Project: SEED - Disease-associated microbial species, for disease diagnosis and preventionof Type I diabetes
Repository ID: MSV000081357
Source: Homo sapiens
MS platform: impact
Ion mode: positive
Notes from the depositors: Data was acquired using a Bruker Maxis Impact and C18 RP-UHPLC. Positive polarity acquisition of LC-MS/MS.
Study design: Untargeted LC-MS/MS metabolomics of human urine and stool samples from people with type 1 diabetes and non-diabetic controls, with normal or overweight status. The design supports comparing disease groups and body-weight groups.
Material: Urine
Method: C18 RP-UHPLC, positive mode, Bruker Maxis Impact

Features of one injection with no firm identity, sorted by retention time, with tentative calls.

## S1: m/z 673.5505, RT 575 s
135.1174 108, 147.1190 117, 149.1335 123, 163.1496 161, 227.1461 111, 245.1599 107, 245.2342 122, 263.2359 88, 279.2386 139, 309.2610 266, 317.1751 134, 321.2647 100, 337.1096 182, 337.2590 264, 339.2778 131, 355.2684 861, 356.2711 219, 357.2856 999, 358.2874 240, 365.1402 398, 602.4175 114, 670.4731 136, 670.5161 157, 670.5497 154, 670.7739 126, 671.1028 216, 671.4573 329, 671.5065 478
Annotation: Fragments with one fitting formula: 163.1496 C12H19+, 149.1335 C11H17+.

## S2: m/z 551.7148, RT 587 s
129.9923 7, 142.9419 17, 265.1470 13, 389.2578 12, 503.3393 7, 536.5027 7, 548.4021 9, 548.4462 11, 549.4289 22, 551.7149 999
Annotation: Reads as inorganic or metal-containing ion. A better scan would help confirm this.

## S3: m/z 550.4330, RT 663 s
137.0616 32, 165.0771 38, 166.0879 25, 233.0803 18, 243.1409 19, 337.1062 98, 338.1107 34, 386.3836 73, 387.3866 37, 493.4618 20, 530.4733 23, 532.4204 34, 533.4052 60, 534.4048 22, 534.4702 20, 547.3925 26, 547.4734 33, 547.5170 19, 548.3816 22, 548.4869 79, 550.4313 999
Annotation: Neutral losses: NH3 to 533.4052, H2O to 532.4204.

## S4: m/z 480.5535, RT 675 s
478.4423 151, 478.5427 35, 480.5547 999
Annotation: Best ion formula, uncertain: C33H70N+. A better scan would help confirm this.
